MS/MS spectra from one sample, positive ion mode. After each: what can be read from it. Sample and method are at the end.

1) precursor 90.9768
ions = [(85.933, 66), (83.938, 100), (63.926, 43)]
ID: Likely inorganic or metal-containing ion. tR 1250 s.

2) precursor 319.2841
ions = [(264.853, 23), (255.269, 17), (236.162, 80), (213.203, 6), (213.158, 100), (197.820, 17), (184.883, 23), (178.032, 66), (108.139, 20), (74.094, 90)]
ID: The ion is C18H39O4+. A better scan would help confirm this. Much of the strong signal is not assigned to this ion. tR 1250 s.

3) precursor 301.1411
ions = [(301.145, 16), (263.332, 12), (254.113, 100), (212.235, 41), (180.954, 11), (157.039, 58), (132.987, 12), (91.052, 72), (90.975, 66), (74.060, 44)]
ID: Tentative composition C16H22NaO4+. A better scan would help confirm this. Much of the strong signal is not assigned to this ion. tR 1252 s.

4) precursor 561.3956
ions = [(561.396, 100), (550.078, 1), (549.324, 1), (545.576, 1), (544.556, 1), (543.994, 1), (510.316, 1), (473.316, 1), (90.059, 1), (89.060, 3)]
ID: Tentatively Octaethylene glycol monododecyl ether, CCCCCCCCCCCCOCCOCCOCCOCCOCCOCCOCCOCCO or a related isomer (C28H58O9, [M+Na]+). tR 1253 s.

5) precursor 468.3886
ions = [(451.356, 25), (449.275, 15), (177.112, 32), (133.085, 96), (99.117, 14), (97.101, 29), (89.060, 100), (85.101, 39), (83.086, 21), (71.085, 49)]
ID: Tentatively Hexaethylene glycol monododecyl ether, CCCCCCCCCCCCOCCOCCOCCOCCOCCOCCO or a related isomer (C24H50O7, [M+NH4]+). Class: Organooxygen compounds. tR 1253 s.
Chance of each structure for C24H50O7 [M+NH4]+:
Hexaethylene glycol monododecyl ether, CCCCCCCCCCCCOCCOCCOCCOCCOCCOCCO 0.52
other 0.48
Peak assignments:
m/z 71.085 C5H11+
m/z 83.086 C6H11+
m/z 85.101 C6H13+
m/z 97.101 C7H13+
m/z 99.117 C7H15+

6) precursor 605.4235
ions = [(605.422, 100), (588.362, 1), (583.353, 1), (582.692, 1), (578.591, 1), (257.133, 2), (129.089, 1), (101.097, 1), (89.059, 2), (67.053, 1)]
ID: [M+Na]+ of C30H62O10; probably Polidocanol, CCCCCCCCCCCCOCCOCCOCCOCCOCCOCCOCCOCCOCCO or a near isomer. tR 1253 s.

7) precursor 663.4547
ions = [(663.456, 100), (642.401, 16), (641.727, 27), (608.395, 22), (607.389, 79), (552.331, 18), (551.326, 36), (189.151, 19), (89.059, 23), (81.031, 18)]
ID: Tentatively Tris(2,4-di-tert-butylphenyl)phosphate, CC(C)(C)c1ccc(OP(=O)(Oc2ccc(C(C)(C)C)cc2C(C)(C)C)Oc2ccc(C(C)(C)C)cc2C(C)(C)C)c(C(C)(C)C)c1 or a related isomer (C42H63O4P, [M+H]+). tR 1253 s.

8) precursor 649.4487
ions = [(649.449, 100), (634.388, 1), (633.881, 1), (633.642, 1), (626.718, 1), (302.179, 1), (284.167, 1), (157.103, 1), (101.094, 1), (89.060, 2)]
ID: The ion is C32H66NaO11+. This ion alone may not settle the call. tR 1255 s.

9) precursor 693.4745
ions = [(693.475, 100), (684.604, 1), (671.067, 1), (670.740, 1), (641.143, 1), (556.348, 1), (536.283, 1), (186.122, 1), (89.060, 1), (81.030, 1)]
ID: The ion is C34H70NaO12+. This ion alone may not settle the call. tR 1255 s.

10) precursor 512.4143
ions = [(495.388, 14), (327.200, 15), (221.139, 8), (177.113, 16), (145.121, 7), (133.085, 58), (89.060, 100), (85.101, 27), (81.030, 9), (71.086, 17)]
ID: Tentatively Dodecylheptaglycol, CCCCCCCCCCCCOCCOCCOCCOCCOCCOCCOCCO or a related isomer (C26H54O8, [M+NH4]+). Class: Organooxygen compounds. tR 1255 s.
Chance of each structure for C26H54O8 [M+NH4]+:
Dodecylheptaglycol, CCCCCCCCCCCCOCCOCCOCCOCCOCCOCCOCCO 0.68
other 0.32
Peak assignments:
m/z 71.086 C5H11+
m/z 85.101 C6H13+
m/z 89.060 C4H9O2+
m/z 133.085 C6H13O3+
m/z 145.121 C8H17O2+
m/z 327.200 C14H31O8+
m/z 495.388 C26H55O8+ loss of NH3

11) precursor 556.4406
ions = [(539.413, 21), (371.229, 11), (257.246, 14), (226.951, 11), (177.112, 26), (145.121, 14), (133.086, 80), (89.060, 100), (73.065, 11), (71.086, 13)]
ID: Tentatively Octaethylene glycol monododecyl ether, CCCCCCCCCCCCOCCOCCOCCOCCOCCOCCOCCOCCO or a related isomer (C28H58O9, [M+NH4]+). Class: Organooxygen compounds. tR 1256 s.
Chance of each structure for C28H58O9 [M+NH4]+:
Octaethylene glycol monododecyl ether, CCCCCCCCCCCCOCCOCCOCCOCCOCCOCCOCCOCCO 0.54
other 0.46
Peak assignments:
m/z 71.086 C5H11+
m/z 73.065 C4H9O+
m/z 89.060 C4H9O2+
m/z 133.086 C6H13O3+
m/z 177.112 C8H17O4+
m/z 257.246 C16H33O2+
m/z 539.413 C28H59O9+ loss of NH3

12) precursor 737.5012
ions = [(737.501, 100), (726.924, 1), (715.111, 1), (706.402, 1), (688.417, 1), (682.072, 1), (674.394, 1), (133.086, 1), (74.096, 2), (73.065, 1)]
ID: Tentative composition C36H74NaO13+. A better scan would help confirm this. tR 1258 s.

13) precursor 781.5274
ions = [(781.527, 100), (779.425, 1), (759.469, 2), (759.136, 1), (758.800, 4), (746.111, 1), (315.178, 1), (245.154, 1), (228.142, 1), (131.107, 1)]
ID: Tentative composition C38H78NaO14+. This ion alone may not settle the call. tR 1258 s.

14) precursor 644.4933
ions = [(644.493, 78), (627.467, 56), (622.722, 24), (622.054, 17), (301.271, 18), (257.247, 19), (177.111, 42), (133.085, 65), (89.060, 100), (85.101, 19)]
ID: Likely formula C32H66O11 ([M+NH4]+, ion C32H70NO11+). A better scan would help confirm this. tR 1258 s.
Chance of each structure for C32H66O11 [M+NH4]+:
CCCCCCCCCCCCOCCOCCOCCOCCOCCOCCOCCOCCOCCOCCO 0.39
CCCCCCCOCCOCCOCCOCCOCCOCCOCCOCCOCCOCCOCCCCC 0.07
CCCCCCOCCOCCOCCOCCOCCOCCOCCOCCOCCOCCOCCCCCC 0.03
other 0.51
Peak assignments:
m/z 85.101 C6H13+
m/z 89.060 C4H9O2+
m/z 133.085 C6H13O3+
m/z 177.111 C8H17O4+
m/z 257.247 C16H33O2+
m/z 301.271 C18H37O3+
m/z 627.467 C32H67O11+ loss of NH3
m/z 644.493 C32H70NO11+ precursor

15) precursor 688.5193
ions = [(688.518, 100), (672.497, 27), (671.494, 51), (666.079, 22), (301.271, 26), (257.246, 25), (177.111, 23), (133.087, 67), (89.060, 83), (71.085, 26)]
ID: Likely formula C34H70O12 ([M+NH4]+, ion C34H74NO12+). Class: Organooxygen compounds. tR 1258 s.
Chance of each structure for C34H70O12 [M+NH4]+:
CCCCCCCCCCCCOCCOCCOCCOCCOCCOCCOCCOCCOCCOCCOCCO 0.48
other 0.52
Peak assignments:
m/z 71.085 C5H11+
m/z 89.060 C4H9O2+
m/z 133.087 C6H13O3+
m/z 177.111 C8H17O4+
m/z 257.246 C16H33O2+
m/z 301.271 C18H37O3+
m/z 671.494 C34H71O12+ loss of NH3
m/z 688.518 C34H74NO12+ precursor

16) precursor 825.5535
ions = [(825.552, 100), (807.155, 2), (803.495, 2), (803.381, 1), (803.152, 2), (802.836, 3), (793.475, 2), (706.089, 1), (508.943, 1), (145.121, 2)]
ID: Tentative composition C40H82NaO15+. This ion alone may not settle the call. tR 1261 s.

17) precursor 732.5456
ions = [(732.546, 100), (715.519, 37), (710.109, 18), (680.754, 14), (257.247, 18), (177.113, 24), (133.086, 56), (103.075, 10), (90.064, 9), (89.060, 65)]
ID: Tentatively CCCCCCCCCCCCOCCOCCOCCOCCOCCOCCOCCOCCOCCOCCOCCOCCO or a related isomer (C36H74O13, [M+NH4]+). Class: Organooxygen compounds. tR 1261 s.
Chance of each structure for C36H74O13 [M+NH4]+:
CCCCCCCCCCCCOCCOCCOCCOCCOCCOCCOCCOCCOCCOCCOCCOCCO 0.31
other 0.69
Peak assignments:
m/z 89.060 C4H9O2+
m/z 103.075 C5H11O2+
m/z 133.086 C6H13O3+
m/z 257.247 C16H33O2+
m/z 715.519 C36H75O13+ loss of NH3
m/z 732.546 C36H78NO13+ precursor

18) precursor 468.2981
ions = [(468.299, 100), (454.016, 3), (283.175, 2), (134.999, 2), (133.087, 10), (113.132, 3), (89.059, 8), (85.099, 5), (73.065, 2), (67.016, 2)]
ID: By mass alone: 113.132 C8H17+, 89.059 C4H9O2+, 73.065 C4H9O+. No confident formula. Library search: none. tR 1261 s.

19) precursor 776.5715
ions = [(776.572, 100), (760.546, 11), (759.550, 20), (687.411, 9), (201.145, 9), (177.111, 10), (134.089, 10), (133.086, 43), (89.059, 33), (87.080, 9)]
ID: Tentative composition C38H82NO14+. A better scan would help confirm this. tR 1261 s.

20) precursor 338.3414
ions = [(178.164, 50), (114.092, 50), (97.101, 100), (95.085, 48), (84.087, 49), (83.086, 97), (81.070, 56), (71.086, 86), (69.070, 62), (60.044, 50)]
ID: The ion is C22H44NO+. tR 1263 s.

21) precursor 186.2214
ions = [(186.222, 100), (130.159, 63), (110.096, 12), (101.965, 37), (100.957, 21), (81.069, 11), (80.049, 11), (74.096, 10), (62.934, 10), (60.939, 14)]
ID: The ion is C12H28N+. tR 1264 s.

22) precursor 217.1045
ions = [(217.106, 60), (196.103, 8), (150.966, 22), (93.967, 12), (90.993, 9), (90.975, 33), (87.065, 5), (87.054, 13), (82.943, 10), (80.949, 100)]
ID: Likely inorganic or metal-containing ion. tR 1264 s.

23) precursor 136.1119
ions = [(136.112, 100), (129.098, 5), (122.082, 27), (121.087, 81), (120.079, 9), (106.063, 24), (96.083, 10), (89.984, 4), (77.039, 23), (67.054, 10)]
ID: The ion is C9H14N+. A better scan would help confirm this. Much of the strong signal is not assigned to this ion. tR 1266 s.

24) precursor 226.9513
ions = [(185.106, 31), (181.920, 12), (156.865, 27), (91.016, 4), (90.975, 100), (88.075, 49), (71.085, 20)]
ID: No confident formula. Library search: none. tR 1267 s.

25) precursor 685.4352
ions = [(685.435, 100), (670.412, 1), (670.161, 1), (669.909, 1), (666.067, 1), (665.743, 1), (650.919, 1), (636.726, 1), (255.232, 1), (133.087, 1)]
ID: Tentative composition C42H63NaO4P+. This ion alone may not settle the call. tR 1269 s.

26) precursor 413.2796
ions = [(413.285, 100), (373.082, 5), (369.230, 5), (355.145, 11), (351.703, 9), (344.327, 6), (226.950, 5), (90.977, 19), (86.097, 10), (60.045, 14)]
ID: By mass alone: 86.097 C5H12N+, 60.045 C2H6NO+. No confident formula. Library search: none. tR 1269 s.

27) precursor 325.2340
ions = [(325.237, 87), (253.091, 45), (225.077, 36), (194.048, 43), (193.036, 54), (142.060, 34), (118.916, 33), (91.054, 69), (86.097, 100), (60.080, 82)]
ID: By mass alone: 142.060 C5H8N3O2+, 91.054 C7H7+, 86.097 C5H12N+, 60.080 C3H10N+. No confident formula. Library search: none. tR 1269 s.

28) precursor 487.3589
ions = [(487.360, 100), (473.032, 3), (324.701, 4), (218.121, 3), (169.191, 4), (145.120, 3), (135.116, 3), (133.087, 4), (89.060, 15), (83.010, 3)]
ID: By mass alone: 135.116 C10H15+, 133.087 C6H13O3+, 89.060 C4H9O2+. No confident formula. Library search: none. tR 1269 s.

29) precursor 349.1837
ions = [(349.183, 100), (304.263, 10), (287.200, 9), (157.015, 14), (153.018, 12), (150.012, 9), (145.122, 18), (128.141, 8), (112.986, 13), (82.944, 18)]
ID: By mass alone: 145.122 C8H17O2+. No confident formula. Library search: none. tR 1271 s.

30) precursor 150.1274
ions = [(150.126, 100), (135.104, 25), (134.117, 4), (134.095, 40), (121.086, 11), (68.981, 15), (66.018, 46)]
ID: The ion is C10H16N+. A better scan would help confirm this. tR 1272 s.

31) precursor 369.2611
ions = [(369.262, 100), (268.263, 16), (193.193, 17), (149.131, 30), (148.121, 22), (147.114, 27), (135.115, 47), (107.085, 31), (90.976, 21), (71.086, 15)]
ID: By mass alone: 107.085 C8H11+, 71.086 C5H11+. No confident formula. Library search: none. tR 1272 s.

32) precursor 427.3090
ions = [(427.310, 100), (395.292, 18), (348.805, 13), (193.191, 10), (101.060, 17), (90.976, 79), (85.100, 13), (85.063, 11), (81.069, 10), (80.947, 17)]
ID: By mass alone: 101.060 C5H9O2+, 81.069 C6H9+. No confident formula. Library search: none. tR 1272 s.

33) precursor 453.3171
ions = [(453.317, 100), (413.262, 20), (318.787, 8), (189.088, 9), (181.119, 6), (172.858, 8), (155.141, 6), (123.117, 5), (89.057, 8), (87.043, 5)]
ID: By mass alone: 123.117 C9H15+. No confident formula. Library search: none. tR 1275 s.

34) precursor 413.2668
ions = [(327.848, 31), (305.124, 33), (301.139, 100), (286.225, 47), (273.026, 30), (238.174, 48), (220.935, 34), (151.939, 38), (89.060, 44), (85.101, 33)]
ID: Tentative composition C24H38NaO4+. tR 1277 s.

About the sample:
Source: Homo sapiens
Acquired on: 6540 Q-TOF LC/MS
Time: 16 h
Material: MAIT cells (CD161+ TCR Va7.2+), intracellular extract
Treatment: anti-CD3/CD28 antibodies
Data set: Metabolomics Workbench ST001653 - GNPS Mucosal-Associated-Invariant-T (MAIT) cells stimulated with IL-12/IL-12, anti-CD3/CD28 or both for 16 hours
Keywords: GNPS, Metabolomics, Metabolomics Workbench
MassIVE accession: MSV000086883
